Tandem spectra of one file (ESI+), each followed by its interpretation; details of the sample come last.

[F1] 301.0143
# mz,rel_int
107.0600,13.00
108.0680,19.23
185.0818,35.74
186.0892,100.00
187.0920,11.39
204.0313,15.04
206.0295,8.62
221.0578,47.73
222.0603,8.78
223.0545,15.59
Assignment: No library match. Formula candidates: C10H10ClN4O3S+ (70% of fragment height). Losses from the precursor: SO3 to 221.0578. Observed at 0.6 min.

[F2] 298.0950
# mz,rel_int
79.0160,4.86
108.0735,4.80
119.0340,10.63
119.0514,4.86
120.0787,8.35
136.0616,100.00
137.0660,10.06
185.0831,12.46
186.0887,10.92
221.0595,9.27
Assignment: Best ion formula, uncertain: C11H16N5O3S+. Observed at 0.8 min.
Fragment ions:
  119.0340 C5H3N4+
  119.0514 C5H11OS+
  136.0616 C5H6N5+
  185.0831 C10H9N4+

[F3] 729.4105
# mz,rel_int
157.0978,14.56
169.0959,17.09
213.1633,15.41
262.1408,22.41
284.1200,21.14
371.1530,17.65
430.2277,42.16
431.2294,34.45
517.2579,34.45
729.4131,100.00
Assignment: Likely formula C32H56N8O11 ([M+H]+, ion C32H57N8O11+). This scan alone may not settle the call. Observed at 0.9 min.
Fragment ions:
  157.0978 C7H13N2O2+
  169.0959 C8H13N2O2+
  213.1633 C16H21+
  284.1200 C7H18N5O7+
  729.4131 precursor
Candidates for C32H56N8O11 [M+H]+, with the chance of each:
  CC(C)CC(NC(=O)C(N)C(C)C)C(=O)NC(CO)C(=O)N1CCCC1C(=O)NC(C)C(=O)NC(CC(=O)O)C(=O)NC(CCCCN)C(=O)O 0.26
  none of these 0.74

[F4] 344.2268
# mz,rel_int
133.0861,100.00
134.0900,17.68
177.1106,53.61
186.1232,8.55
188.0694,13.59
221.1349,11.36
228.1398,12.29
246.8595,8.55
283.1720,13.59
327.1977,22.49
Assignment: [M+NH4]+ of C14H30O8; best candidate, uncertain: heptaethylene glycol, OCCOCCOCCOCCOCCOCCOCCO. Observed at 2.6 min.
Fragment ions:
  133.0861 C6H13O3+
  177.1106 C8H17O4+
  283.1720 C12H27O7+ (C2H7NO lost)
  327.1977 C14H31O8+ (NH3 lost)
Candidates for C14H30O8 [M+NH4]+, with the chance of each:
  heptaethylene glycol, OCCOCCOCCOCCOCCOCCOCCO 0.58
  none of these 0.42

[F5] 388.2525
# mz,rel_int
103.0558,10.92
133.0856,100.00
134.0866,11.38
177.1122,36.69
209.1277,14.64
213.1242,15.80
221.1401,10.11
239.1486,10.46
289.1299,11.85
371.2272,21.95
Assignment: Likely Octaethylene glycol, OCCOCCOCCOCCOCCOCCOCCOCCO (C16H34O9, [M+NH4]+). Observed at 2.9 min.
Fragment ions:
  133.0856 C6H13O3+ (*CCOCCOCCO)
  177.1122 C8H17O4+ (*CCOCCOCCOCCO)
  239.1486 C10H23O6+ (*OCCOCCOCCOCCOCCO)
  371.2272 C16H35O9+ (NH3 lost)
Candidates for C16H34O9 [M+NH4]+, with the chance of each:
  Octaethylene glycol, OCCOCCOCCOCCOCCOCCOCCOCCO 0.81
  none of these 0.19

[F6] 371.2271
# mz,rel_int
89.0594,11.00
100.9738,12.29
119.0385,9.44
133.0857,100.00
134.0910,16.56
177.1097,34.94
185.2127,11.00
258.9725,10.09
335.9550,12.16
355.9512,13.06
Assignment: Best ion formula, uncertain: C16H35O9+. This scan alone may not settle the call. Observed at 2.9 min.
Fragment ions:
  89.0594 C4H9O2+
  133.0857 C6H13O3+

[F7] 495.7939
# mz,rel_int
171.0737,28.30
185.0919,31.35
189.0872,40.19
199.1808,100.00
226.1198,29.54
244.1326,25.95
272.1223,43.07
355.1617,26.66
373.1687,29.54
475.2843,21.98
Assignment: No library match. No confident formula. Observed at 3.1 min.

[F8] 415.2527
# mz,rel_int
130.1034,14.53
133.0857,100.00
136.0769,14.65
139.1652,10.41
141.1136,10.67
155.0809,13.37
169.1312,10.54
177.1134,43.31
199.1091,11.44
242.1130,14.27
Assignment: Composition C18H39O10+; not identified further. This scan alone may not settle the call. Observed at 3.2 min.

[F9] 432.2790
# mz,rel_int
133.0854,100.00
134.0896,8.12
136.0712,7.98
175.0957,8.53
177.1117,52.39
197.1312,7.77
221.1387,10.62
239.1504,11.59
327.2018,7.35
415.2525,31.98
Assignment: Best ion formula, uncertain: C18H42NO10+. This scan alone may not settle the call. Observed at 3.2 min.
Fragment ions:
  133.0854 C6H13O3+
  175.0957 C8H15O4+
  177.1117 C8H17O4+
  197.1312 C15H17+
  221.1387 C10H21O5+
  327.2018 C14H31O8+
  415.2525 C18H39O10+ (NH3 lost)

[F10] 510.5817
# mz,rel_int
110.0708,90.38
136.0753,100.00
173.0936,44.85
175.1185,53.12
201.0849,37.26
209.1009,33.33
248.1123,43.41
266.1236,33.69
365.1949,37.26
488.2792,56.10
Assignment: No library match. No confident formula. Observed at 3.2 min.

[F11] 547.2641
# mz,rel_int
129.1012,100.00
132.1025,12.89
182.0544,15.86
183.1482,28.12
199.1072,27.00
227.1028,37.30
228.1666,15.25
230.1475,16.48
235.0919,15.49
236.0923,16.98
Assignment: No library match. No confident formula. Low-mass fragments fit 132.1025 C6H14NO2+. Observed at 3.3 min.

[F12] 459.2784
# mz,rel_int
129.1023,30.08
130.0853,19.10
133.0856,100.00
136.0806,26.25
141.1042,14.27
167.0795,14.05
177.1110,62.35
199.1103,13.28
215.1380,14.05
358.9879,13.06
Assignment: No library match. No confident formula. Observed at 3.4 min.

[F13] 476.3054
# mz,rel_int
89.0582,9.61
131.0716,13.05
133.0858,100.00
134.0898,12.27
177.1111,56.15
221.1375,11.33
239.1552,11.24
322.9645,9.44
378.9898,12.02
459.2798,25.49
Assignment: Likely decaethylene glycol, OCCOCCOCCOCCOCCOCCOCCOCCOCCOCCO (C20H42O11, [M+NH4]+). Likely class: Organooxygen compounds. Observed at 3.4 min.
Fragment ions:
  89.0582 C4H9O2+ (*CCOCCO)
  133.0858 C6H13O3+ (*CCOCCOCCO)
  177.1111 C8H17O4+ (*CCOCCOCCOCCO)
  221.1375 C10H21O5+ (*CCOCCOCCOCCOCCO)
  459.2798 C20H43O11+ (NH3 lost)
Candidates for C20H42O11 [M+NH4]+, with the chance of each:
  decaethylene glycol, OCCOCCOCCOCCOCCOCCOCCOCCOCCOCCO 0.85
  none of these 0.15

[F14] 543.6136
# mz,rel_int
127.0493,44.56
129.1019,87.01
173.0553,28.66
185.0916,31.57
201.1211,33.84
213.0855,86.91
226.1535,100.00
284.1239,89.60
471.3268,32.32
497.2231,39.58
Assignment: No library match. No confident formula. Observed at 3.5 min.

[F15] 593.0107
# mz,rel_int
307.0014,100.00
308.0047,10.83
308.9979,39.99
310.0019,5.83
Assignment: Best ion formula, uncertain: C20H18Cl2N8NaO4S2+. The selected precursor is its M+2 isotope peak. Observed at 3.5 min.

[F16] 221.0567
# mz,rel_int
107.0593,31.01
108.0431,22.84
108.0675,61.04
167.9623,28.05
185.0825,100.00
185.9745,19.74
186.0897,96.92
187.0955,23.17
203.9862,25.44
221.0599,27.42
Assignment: Likely formula C10H9ClN4 ([M+H]+, ion C10H10ClN4+). This scan alone may not settle the call. Observed at 3.6 min.
Fragment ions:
  107.0593 C6H7N2+
  185.0825 C10H9N4+ (HCl lost)
  221.0599 precursor

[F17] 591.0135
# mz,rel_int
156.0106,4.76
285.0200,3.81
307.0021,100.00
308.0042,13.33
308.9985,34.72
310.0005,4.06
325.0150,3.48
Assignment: Composition C20H18Cl2N8NaO4S2+; not identified further. Observed at 3.6 min.

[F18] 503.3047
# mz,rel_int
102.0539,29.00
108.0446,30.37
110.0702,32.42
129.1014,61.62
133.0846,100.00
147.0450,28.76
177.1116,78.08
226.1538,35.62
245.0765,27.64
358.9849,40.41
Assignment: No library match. No confident formula. Low-mass fragments fit 102.0539 C4H8NO2+. Observed at 3.6 min.

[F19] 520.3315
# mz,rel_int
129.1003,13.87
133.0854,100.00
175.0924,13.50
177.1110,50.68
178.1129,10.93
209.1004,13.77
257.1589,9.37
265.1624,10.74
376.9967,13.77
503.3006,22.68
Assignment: Likely undecaethylene glycol, OCCOCCOCCOCCOCCOCCOCCOCCOCCOCCOCCO (C22H46O12, [M+NH4]+). Likely class: Organooxygen compounds. Observed at 3.6 min.
Fragment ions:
  133.0854 C6H13O3+ (*CCOCCOCCO)
  177.1110 C8H17O4+ (*CCOCCOCCOCCO)
  209.1004 C8H17O6+
  265.1624 C12H25O6+ (*CCOCCOCCOCCOCCOCCO)
  503.3006 C22H47O12+ (NH3 lost)
Candidates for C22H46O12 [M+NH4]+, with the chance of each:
  undecaethylene glycol, OCCOCCOCCOCCOCCOCCOCCOCCOCCOCCOCCO 0.85
  none of these 0.15

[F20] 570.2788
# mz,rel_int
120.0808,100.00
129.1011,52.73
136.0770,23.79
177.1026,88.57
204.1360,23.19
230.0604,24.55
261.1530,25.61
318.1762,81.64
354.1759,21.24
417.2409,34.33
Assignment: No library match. No confident formula. Low-mass fragments fit 120.0808 C8H10N+. Observed at 3.7 min.

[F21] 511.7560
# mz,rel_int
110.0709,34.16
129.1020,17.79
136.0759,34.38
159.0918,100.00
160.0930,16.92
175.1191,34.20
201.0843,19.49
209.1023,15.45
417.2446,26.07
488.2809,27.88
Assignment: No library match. No confident formula. Observed at 3.7 min.

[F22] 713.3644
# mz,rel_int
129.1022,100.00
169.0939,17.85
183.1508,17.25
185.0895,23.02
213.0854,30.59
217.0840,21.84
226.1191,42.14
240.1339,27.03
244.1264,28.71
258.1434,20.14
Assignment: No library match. No confident formula. Observed at 3.7 min.

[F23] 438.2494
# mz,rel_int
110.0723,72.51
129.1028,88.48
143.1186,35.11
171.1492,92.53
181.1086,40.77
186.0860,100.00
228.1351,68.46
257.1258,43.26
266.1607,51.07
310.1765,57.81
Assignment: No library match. Formula candidates: C24H32N5O3+ (88% of fragment height). Low-mass fragments fit 143.1186 C7H15N2O+, 129.1028 C6H13N2O+. Observed at 3.8 min.

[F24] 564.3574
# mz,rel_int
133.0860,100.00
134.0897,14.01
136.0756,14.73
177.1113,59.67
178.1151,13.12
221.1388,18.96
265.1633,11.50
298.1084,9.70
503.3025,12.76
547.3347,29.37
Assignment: Likely dodecaethylene glycol, OCCOCCOCCOCCOCCOCCOCCOCCOCCOCCOCCOCCO (C24H50O13, [M+NH4]+). Likely class: Organooxygen compounds. Observed at 3.8 min.
Fragment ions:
  133.0860 C6H13O3+ (*CCOCCOCCO)
  177.1113 C8H17O4+ (*CCOCCOCCOCCO)
  221.1388 C10H21O5+ (*CCOCCOCCOCCOCCO)
  265.1633 C12H25O6+ (*CCOCCOCCOCCOCCOCCO)
  503.3025 C22H47O12+ (*OCCOCCOCCOCCOCCOCCOCCOCCOCCOCCOCCO)
  547.3347 C24H51O13+ (NH3 lost)
Candidates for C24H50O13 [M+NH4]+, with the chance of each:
  dodecaethylene glycol, OCCOCCOCCOCCOCCOCCOCCOCCOCCOCCOCCOCCO 0.81
  none of these 0.19

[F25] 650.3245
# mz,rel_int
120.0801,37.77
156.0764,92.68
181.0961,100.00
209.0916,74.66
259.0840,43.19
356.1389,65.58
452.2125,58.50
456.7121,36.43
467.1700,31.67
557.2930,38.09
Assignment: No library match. No confident formula. Observed at 3.8 min.

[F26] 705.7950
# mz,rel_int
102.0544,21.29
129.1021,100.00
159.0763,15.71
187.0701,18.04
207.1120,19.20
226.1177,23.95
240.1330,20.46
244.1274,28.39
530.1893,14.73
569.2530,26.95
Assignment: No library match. No confident formula. Low-mass fragments fit 102.0544 C4H8NO2+. Observed at 3.9 min.

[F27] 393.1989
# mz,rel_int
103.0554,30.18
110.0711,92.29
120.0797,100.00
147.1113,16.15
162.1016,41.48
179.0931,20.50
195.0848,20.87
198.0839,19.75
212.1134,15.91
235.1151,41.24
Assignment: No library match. Formula candidates: C19H26N6NaO2+ (94% of fragment height). Low-mass fragments fit 147.1113 C6H15N2O2+. Observed at 3.9 min.

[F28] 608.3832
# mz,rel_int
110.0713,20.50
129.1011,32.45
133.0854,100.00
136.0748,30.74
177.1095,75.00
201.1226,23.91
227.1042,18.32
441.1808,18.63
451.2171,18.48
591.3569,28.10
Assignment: Best ion formula, uncertain: C26H58NO14+. Much of the strong signal is not assigned to this ion. Observed at 4.0 min.

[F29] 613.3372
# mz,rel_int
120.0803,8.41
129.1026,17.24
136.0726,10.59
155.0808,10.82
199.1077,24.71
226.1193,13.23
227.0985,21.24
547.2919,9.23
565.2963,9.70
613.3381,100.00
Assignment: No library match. No confident formula. Low-mass fragments fit 120.0803 C8H10N+. Observed at 4.0 min.

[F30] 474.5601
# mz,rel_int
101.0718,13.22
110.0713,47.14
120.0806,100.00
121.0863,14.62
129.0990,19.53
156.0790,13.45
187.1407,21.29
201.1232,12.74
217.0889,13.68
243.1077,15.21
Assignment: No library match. No confident formula. Low-mass fragments fit 120.0806 C8H10N+, 101.0718 C4H9N2O+. Observed at 4.0 min.

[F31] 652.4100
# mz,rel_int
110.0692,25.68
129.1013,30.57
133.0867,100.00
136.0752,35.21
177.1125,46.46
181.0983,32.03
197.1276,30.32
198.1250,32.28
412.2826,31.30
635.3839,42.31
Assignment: Composition C28H62NO15+; not identified further. This scan alone may not settle the call. Observed at 4.1 min.

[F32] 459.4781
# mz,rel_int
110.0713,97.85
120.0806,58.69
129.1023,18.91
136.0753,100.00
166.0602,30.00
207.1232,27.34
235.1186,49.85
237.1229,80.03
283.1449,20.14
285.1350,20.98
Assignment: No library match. No confident formula. Low-mass fragments fit 120.0806 C8H10N+. Observed at 4.1 min.

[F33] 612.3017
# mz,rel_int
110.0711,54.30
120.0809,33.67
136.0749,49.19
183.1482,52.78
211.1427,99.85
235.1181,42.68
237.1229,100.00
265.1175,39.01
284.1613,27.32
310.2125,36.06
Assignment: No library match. No confident formula. Low-mass fragments fit 120.0809 C8H10N+. Observed at 4.2 min.

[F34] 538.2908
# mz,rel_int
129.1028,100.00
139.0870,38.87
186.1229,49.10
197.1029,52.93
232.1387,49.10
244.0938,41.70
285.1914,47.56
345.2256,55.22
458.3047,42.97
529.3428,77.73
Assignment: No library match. No confident formula. Low-mass fragments fit 139.0870 C7H11N2O+, 129.1028 C6H13N2O+. Observed at 4.2 min.

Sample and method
Source: Homo sapiens
MS platform: maXis
Method: aqueous extract, maXis
Material: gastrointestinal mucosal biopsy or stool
Data set: Human dataset
Accession: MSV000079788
